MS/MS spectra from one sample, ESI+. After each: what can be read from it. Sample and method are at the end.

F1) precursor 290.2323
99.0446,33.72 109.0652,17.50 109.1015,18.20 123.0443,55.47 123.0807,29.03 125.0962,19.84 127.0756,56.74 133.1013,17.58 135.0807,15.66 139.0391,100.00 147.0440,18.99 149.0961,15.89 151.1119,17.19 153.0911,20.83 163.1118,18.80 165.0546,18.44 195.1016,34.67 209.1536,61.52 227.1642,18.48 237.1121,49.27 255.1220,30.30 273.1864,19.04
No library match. No confident formula. Observed at 2.3 min.

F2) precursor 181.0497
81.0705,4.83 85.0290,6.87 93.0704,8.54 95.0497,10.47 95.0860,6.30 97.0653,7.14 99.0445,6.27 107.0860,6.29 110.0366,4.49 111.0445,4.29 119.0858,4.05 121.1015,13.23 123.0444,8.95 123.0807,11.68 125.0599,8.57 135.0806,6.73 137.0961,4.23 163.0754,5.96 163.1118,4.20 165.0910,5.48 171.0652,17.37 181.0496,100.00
Ion formula C9H9O4+; adduct and structure open. Possibly formed in the source. Observed at 2.3 min.

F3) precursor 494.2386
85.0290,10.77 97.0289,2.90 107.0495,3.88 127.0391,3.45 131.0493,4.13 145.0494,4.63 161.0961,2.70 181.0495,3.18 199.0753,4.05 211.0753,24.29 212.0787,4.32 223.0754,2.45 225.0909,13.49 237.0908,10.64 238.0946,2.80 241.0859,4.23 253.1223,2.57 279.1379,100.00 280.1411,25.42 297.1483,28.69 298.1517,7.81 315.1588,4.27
C25H36NO9+; most likely C25H32O9 as [M+NH4]+. No structure assigned. Observed at 2.4 min.

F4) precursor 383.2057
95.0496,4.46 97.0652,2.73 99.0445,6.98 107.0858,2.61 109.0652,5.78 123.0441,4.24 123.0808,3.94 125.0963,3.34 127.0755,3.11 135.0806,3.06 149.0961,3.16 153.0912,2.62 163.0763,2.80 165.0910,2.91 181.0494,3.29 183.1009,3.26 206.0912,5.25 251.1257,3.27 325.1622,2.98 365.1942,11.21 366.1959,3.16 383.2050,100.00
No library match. Formula candidates: C14H32N4O6P+ (81% of fragment height). By mass alone: 149.0961 C10H13O+, 135.0806 C9H11O+, 127.0755 C7H11O2+, 125.0963 C8H13O+, 123.0441 C7H7O2+, 109.0652 C7H9O+, 107.0858 C8H11+, 99.0445 C5H7O2+, 97.0652 C6H9O+, 95.0496 C6H7O+. Observed at 2.4 min.

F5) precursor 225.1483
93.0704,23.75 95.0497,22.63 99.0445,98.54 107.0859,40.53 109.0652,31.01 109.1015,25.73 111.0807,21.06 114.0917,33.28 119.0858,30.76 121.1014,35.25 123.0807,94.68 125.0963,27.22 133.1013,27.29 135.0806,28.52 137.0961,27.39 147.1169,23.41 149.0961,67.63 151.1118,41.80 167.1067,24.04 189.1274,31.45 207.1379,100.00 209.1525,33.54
C13H21O3+; most likely C13H20O3 as [M+H]+. No structure assigned. (p = 0.87). Observed at 2.3 min.
Annotated peaks: 93.0704 C7H9+ | 95.0497 C6H7O+ | 99.0445 C5H7O2+ | 107.0859 C8H11+ | 109.0652 C7H9O+ | 109.1015 C8H13+ | 111.0807 C7H11O+ | 119.0858 C9H11+ | 121.1014 C9H13+ | 125.0963 C8H13O+ | 133.1013 C10H13+ | 135.0806 C9H11O+ | 137.0961 C9H13O+ | 147.1169 C11H15+ | 149.0961 C10H13O+ | 151.1118 C10H15O+ | 167.1067 C10H15O2+ | 189.1274 C13H17O+ | 207.1379 C13H19O2+

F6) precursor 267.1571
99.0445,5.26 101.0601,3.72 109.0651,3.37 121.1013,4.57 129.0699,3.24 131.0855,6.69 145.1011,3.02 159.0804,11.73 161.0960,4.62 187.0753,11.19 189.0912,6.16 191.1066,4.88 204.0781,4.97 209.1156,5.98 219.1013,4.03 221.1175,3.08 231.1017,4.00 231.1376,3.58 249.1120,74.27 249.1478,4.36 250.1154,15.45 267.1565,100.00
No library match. No confident formula. By mass alone: 101.0601 C5H9O2+, 99.0445 C5H7O2+. Observed at 2.4 min.

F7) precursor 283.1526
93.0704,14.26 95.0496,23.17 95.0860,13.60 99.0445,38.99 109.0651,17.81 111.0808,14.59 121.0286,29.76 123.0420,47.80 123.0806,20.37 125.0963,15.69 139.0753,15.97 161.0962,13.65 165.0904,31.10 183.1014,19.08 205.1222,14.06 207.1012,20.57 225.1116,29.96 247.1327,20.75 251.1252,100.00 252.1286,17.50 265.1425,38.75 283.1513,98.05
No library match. Formula candidates: C13H24NaO5+ (86% of fragment height). Losses from the precursor: H2O to 265.1425, 2 H2O to 247.1327. By mass alone: 125.0963 C8H13O+, 111.0808 C7H11O+, 109.0651 C7H9O+, 99.0445 C5H7O2+, 95.0860 C7H11+, 95.0496 C6H7O+, 93.0704 C7H9+. Observed at 2.4 min.

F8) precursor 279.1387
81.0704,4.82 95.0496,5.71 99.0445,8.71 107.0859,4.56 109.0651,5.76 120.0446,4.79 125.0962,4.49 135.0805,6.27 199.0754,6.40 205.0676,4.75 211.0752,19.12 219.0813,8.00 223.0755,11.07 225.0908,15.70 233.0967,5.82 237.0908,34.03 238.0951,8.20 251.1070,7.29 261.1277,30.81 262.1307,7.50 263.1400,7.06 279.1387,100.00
C19H19O2+; most likely C19H18O2 as [M+H]+. No structure assigned. (p = 0.87). Observed at 2.5 min.
Possible structures for C19H18O2 [M+H]+ (probability): Oc1ccc2cc1-c1cc(ccc1O)CCC=CC=CC2 25% | something else 75%
Annotated peaks: 81.0704 C6H9+ | 95.0496 C6H7O+ | 99.0445 C5H7O2+ | 107.0859 C8H11+ | 109.0651 C7H9O+ | 125.0962 C8H13O+ | 135.0805 C9H11O+ | 199.0754 C13H11O2+ | 211.0752 C14H11O2+ | 219.0813 C16H11O+ | 223.0755 C15H11O2+ | 225.0908 C15H13O2+ | 233.0967 C17H13O+ | 237.0908 C16H13O2+ | 251.1070 C17H15O2+ | 261.1277 C19H17O+ | 279.1387 precursor

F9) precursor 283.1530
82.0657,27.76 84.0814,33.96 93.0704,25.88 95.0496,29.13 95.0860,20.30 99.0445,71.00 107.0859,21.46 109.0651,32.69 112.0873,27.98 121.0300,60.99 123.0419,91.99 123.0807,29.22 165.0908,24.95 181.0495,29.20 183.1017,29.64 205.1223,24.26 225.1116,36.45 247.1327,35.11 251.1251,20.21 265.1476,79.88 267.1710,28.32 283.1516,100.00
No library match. No confident formula. Losses from the precursor: 2 H2O to 247.1327. By mass alone: 112.0873 C5H10N3+, 109.0651 C7H9O+, 107.0859 C8H11+, 99.0445 C5H7O2+, 95.0860 C7H11+, 95.0496 C6H7O+, 93.0704 C7H9+, 84.0814 C5H10N+, 82.0657 C5H8N+. Often a marker: 84.0814 (lysine or pipecolate immonium); isomers are possible. Observed at 2.5 min.

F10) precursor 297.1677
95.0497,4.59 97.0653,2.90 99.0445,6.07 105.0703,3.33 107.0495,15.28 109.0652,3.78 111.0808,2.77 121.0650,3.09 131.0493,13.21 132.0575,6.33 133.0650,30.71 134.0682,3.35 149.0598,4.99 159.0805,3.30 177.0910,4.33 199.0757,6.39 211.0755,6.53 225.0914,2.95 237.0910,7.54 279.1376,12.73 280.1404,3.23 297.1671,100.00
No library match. No confident formula. By mass alone: 111.0808 C7H11O+, 105.0703 C8H9+, 99.0445 C5H7O2+, 97.0653 C6H9O+, 95.0497 C6H7O+. Observed at 2.2 min.

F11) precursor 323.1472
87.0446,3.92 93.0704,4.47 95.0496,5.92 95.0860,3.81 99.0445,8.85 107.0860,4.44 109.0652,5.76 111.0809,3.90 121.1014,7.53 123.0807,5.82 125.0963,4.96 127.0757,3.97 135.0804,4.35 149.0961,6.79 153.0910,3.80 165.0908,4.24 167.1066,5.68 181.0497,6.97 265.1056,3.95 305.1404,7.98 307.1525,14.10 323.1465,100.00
C15H24NaO6+; most likely C15H24O6 as [M+Na]+. No structure assigned. A better scan would help confirm this. (p = 0.72). Observed at 2.2 min.
Annotated peaks: 87.0446 C4H7O2+ | 93.0704 C7H9+ | 95.0496 C6H7O+ | 95.0860 C7H11+ | 99.0445 C5H7O2+ | 107.0860 C8H11+ | 109.0652 C7H9O+ | 111.0809 C7H11O+ | 121.1014 C9H13+ | 125.0963 C8H13O+ | 127.0757 C7H11O2+ | 135.0804 C9H11O+ | 149.0961 C10H13O+ | 153.0910 C9H13O2+ | 165.0908 C10H13O2+ | 167.1066 C10H15O2+ | 181.0497 C9H9O4+ | 265.1056 C12H18NaO5+ | 323.1465 precursor

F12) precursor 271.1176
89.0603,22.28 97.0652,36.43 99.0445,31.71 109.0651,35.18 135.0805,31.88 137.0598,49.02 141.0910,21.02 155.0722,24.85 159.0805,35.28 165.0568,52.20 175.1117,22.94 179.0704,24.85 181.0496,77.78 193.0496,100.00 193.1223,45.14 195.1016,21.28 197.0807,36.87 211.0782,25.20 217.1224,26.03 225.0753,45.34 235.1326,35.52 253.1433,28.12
Tentative composition C13H19O6+. (p = 0.63). Observed at 2.4 min.
Annotated peaks: 89.0603 C4H9O2+ | 97.0652 C6H9O+ | 99.0445 C5H7O2+ | 109.0651 C7H9O+ | 135.0805 C9H11O+ | 137.0598 C8H9O2+ | 141.0910 C8H13O2+ | 159.0805 C11H11O+ | 175.1117 C12H15O+ | 179.0704 C10H11O3+ | 181.0496 C9H9O4+ | 193.0496 C10H9O4+ | 193.1223 C12H17O2+ | 195.1016 C11H15O3+ | 197.0807 C10H13O4+ | 225.0753 C11H13O5+

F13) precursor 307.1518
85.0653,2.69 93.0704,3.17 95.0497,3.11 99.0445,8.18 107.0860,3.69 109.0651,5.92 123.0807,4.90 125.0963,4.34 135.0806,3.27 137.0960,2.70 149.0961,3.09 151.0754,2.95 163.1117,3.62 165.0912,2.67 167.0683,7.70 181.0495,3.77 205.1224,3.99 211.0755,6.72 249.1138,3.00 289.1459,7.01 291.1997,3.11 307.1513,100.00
C15H24NaO5+; most likely C15H24O5 as [M+Na]+. No structure assigned. (p = 0.86). Observed at 2.5 min.
Annotated peaks: 85.0653 C5H9O+ | 93.0704 C7H9+ | 95.0497 C6H7O+ | 99.0445 C5H7O2+ | 107.0860 C8H11+ | 109.0651 C7H9O+ | 125.0963 C8H13O+ | 135.0806 C9H11O+ | 137.0960 C9H13O+ | 149.0961 C10H13O+ | 151.0754 C9H11O2+ | 163.1117 C11H15O+ | 165.0912 C10H13O2+ | 167.0683 C7H12NaO3+ | 181.0495 C9H9O4+ | 205.1224 C13H17O2+ | 307.1513 precursor

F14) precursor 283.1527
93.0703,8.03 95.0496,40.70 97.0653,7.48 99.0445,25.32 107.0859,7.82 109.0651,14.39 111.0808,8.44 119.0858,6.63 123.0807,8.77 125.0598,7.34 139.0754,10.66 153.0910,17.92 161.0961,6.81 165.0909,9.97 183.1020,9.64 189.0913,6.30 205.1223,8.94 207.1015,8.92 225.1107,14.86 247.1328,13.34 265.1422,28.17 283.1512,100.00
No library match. No confident formula. Losses from the precursor: H2O to 265.1422, 2 H2O to 247.1328. By mass alone: 125.0598 C7H9O2+, 119.0858 C9H11+, 111.0808 C7H11O+, 109.0651 C7H9O+, 107.0859 C8H11+, 99.0445 C5H7O2+, 97.0653 C6H9O+, 95.0496 C6H7O+, 93.0703 C7H9+. Observed at 2.3 min.

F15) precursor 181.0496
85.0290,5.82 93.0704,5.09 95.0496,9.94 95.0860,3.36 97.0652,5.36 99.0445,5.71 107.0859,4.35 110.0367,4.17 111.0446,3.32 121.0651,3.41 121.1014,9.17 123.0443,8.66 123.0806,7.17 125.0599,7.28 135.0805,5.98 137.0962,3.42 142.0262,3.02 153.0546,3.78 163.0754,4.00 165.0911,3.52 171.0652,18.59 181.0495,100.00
Ion formula C9H9O4+; adduct and structure open. Possibly formed in the source. (p = 1.00). Observed at 2.5 min.
Annotated peaks: 85.0290 C4H5O2+ | 93.0704 C7H9+ | 95.0496 C6H7O+ | 97.0652 C6H9O+ | 99.0445 C5H7O2+ | 110.0367 C6H6O2+• | 111.0446 C6H7O2+ | 123.0443 C7H7O2+ | 125.0599 C7H9O2+ | 142.0262 C6H6O4+• | 153.0546 C8H9O3+ | 181.0495 precursor

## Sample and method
Sample origin: Homo sapiens
Instrument: Q Exactive
Preparation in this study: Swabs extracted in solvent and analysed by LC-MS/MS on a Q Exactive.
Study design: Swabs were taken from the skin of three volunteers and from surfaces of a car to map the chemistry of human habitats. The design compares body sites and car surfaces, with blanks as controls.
Sample: material: skin swab; area: right
Data set: MS Group 3 through 3
Tags: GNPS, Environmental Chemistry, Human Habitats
